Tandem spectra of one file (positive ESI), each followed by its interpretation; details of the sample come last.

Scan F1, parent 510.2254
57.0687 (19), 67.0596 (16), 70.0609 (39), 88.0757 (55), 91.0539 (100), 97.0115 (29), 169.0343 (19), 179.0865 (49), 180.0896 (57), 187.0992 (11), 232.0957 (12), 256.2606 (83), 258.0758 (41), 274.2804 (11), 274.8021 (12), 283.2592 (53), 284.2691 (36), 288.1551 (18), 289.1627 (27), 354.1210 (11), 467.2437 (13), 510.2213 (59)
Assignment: By mass alone: 88.0757 C4H10NO+, 57.0687 C4H9+. No formula scored well. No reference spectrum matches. RT 165 s.

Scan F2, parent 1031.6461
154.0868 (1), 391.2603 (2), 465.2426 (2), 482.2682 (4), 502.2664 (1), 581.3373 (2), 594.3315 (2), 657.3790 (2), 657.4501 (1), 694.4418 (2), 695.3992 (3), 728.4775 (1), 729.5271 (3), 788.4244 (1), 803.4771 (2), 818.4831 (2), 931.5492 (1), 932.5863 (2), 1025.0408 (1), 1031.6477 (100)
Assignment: Tentatively Surfactin A, CC(C)CCCCCCCC1CC(=O)NC(CCC(=O)O)C(=O)NC(CC(C)C)C(=O)NC(CC(C)C)C(=O)NC(C(C)C)C(=O)NC(CC(=O)O)C(=O)NC(CC(C)C)C(=O)NC(CC(C)C)C(=O)O1 or a related isomer (C51H89N7O13, [M+Na]+). The selected precursor is its M+1 isotope peak. RT 169 s.

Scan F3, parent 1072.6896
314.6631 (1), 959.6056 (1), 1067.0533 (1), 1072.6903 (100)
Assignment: Ion formula probably C54H95N7NaO13+. A better scan would help confirm this. RT 174 s.

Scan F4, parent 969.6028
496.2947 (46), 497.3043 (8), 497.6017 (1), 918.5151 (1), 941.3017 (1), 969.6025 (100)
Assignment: Ion formula probably C56H88N2NaO6P2+. Another ion of the same compound would help confirm this. RT 177 s.

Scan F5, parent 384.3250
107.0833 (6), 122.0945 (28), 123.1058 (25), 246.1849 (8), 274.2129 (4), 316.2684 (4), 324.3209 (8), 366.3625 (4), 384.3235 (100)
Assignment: Ion formula probably C26H42NO+. RT 180 s.

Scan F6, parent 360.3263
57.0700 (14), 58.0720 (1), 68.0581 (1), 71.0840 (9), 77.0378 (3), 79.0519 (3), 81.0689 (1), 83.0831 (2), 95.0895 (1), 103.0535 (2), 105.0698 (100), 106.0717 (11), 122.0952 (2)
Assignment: Ion formula probably C24H42NO+. RT 184 s.
Peak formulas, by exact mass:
  57.0700 = C4H9+
  71.0840 = C5H11+
  105.0698 = C8H9+

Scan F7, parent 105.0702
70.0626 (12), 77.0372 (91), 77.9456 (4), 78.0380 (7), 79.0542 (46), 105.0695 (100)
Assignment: Ion formula probably C8H9+. May be an in-source fragment. RT 185 s.
Peak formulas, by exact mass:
  77.0372 = C6H5+
  79.0542 = C6H7+
  105.0695 = C8H9+ precursor

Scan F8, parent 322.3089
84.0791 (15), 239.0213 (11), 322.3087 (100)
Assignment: Ion formula probably C21H40NO+. A better scan would help confirm this. RT 193 s.
Peak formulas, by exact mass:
  84.0791 = C5H10N+
  322.3087 = C21H40NO+ precursor

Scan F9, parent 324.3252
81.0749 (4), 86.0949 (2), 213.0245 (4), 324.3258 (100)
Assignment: Ion formula probably C21H42NO+. RT 196 s.

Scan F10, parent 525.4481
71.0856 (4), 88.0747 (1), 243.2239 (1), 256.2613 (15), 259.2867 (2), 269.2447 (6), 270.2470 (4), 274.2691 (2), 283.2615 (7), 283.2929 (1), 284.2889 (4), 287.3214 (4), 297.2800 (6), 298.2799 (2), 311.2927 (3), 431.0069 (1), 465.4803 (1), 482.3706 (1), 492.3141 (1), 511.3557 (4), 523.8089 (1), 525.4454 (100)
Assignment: By mass alone: 88.0747 C4H10NO+, 71.0856 C5H11+. No formula scored well. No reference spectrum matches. RT 206 s.

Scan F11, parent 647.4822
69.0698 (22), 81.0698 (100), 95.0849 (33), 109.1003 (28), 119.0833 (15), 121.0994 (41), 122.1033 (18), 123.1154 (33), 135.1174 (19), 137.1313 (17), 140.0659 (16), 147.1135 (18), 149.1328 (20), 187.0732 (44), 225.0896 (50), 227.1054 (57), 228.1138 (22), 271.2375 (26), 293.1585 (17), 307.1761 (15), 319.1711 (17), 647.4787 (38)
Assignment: By mass alone: 149.1328 C11H17+, 135.1174 C10H15+, 81.0698 C6H9+, 69.0698 C5H9+. Formula candidates: C34H67N2O9+ 0.12. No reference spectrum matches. RT 236 s.

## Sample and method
Source: Antarctic bacteria
Mass spectrometer: Agilent QTOF
Study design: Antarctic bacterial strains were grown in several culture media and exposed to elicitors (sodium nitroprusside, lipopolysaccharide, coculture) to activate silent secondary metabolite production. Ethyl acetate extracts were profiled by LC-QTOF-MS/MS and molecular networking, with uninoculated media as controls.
Run details: treatment: untreated control; medium: CGA
Dataset: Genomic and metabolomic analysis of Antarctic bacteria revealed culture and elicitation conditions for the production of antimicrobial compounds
